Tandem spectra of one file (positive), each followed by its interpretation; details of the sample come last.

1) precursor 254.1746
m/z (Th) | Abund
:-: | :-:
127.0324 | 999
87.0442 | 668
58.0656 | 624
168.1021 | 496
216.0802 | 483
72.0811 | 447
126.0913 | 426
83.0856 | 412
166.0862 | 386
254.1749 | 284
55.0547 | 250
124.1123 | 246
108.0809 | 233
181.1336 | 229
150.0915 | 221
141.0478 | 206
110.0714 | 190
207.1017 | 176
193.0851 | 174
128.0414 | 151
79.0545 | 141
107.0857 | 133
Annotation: Best ion formula, uncertain: C14H24NO3+. Confidence 0.55. Retention 2.1 min.
Peak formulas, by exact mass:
254.1749 = C14H24NO3+ precursor
168.1021 = C9H14NO2+
166.0862 = C9H12NO2+
150.0915 = C9H12NO+
126.0913 = C7H12NO+
124.1123 = C8H14N+
108.0809 = C7H10N+
107.0857 = C8H11+
87.0442 = C4H7O2+
83.0856 = C6H11+
79.0545 = C6H7+
72.0811 = C4H10N+
58.0656 = C3H8N+
55.0547 = C4H7+

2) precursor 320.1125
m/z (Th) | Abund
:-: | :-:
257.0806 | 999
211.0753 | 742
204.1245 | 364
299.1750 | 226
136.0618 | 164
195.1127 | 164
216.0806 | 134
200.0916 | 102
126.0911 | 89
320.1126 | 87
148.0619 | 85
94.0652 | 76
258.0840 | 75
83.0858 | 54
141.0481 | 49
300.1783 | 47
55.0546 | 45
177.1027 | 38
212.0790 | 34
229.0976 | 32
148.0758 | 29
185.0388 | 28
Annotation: Best ion formula, uncertain: C16H18NO6+. Confidence 0.69. Retention 2.1 min.
Peak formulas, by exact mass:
320.1126 = C16H18NO6+ precursor
257.0806 = C15H13O4+
211.0753 = C14H11O2+
200.0916 = C9H14NO4+
83.0858 = C6H11+
55.0546 = C4H7+
Ranked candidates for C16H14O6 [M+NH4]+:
2-[4-[5-(carboxymethyl)-2-hydroxyphenoxy]phenyl]acetic acid, O=C(O)Cc1ccc(Oc2cc(CC(=O)O)ccc2O)cc1: 11%
O=C(O)Cc1ccc(O)c(-c2cc(CC(=O)O)ccc2O)c1: 6%
2,3-bis(4-hydroxyphenyl)butanedioic acid, O=C(O)C(c1ccc(O)cc1)C(C(=O)O)c1ccc(O)cc1: 3%
other: 80%

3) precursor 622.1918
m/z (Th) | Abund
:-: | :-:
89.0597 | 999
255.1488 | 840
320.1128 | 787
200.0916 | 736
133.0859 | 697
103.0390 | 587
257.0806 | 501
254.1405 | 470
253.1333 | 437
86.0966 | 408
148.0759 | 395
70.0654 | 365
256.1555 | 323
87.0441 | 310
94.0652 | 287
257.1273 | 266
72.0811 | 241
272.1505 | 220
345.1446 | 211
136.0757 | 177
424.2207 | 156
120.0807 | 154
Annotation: By mass alone: 136.0757 C8H10NO+, 133.0859 C6H13O3+, 120.0807 C8H10N+, 103.0390 C4H7O3+, 94.0652 C6H8N+, 89.0597 C4H9O2+, 87.0441 C4H7O2+, 86.0966 C5H12N+, 72.0811 C4H10N+, 70.0654 C4H8N+. Possible markers: 136.0757 (tyrosine immonium), 133.0859 (polyethylene glycol unit), 120.0807 (phenylalanine immonium). Retention 2.1 min.

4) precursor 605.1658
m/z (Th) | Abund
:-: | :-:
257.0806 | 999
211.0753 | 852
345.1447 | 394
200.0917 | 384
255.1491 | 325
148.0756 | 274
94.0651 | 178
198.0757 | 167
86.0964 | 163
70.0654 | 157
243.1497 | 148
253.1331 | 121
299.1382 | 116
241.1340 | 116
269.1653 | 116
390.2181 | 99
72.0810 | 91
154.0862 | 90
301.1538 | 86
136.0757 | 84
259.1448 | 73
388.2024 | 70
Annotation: Candidate ion formulas, none certain: C20H33N2O19+ (97% of fragment height). By mass alone: 154.0862 C8H12NO2+, 136.0757 C8H10NO+, 94.0651 C6H8N+, 86.0964 C5H12N+, 72.0810 C4H10N+, 70.0654 C4H8N+. Possible markers: 86.0964 (leucine or isoleucine immonium), 70.0654 (proline immonium). Retention 2.2 min.

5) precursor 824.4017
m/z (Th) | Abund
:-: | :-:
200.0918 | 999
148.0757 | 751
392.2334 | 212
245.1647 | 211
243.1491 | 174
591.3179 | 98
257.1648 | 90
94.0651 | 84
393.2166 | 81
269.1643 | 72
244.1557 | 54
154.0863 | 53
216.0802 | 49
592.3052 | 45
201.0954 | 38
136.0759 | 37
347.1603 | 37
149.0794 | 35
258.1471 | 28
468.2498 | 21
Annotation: By mass alone: 154.0863 C8H12NO2+, 94.0651 C6H8N+. Retention 2.2 min.

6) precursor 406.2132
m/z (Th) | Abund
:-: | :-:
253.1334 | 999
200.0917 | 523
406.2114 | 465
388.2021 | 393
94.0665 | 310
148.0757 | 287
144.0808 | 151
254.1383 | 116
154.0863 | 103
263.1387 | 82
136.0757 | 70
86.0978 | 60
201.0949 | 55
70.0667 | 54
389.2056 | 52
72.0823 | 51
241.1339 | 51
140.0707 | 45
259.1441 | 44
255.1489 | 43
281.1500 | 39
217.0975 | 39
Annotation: Best ion formula, uncertain: C24H28N3O3+. Confidence 0.59. Retention 2.2 min.
Peak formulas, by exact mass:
406.2114 = C24H28N3O3+ precursor
388.2021 = C24H26N3O2+
263.1387 = C14H19N2O3+
259.1441 = C15H19N2O2+
255.1489 = C16H19N2O+
253.1334 = C16H17N2O+
241.1339 = C15H17N2O+
154.0863 = C8H12NO2+
148.0757 = C9H10NO+
144.0808 = C10H10N+
140.0707 = C7H10NO2+
136.0757 = C8H10NO+

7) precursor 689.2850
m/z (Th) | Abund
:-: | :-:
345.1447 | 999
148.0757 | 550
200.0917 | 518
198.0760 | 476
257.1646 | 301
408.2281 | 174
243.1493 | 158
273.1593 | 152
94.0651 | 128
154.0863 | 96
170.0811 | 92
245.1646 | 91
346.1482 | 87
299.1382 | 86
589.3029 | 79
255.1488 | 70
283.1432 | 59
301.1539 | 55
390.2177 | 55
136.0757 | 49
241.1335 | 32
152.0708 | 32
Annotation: Possibly a dimer of the ion at 345.1447. By mass alone: 154.0863 C8H12NO2+, 94.0651 C6H8N+. Retention 2.3 min.

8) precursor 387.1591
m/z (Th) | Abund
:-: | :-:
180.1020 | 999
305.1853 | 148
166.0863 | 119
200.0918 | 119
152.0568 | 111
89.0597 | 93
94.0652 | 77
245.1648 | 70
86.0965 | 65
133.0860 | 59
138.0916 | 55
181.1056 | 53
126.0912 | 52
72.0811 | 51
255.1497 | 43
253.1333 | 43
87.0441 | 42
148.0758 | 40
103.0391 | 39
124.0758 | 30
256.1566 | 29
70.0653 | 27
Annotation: Candidate ion formulas, none certain: C17H27N2O6S+ (90% of fragment height). By mass alone: 138.0916 C8H12NO+, 133.0860 C6H13O3+, 94.0652 C6H8N+, 89.0597 C4H9O2+, 86.0965 C5H12N+, 72.0811 C4H10N+. Retention 2.3 min.

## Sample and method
Source given for the study: environmental samples
MS platform: Q Exactive
Preparation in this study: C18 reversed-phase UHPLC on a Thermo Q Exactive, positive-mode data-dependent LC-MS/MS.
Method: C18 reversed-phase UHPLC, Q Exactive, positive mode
Study: EMP 500 Metabolomics
Repository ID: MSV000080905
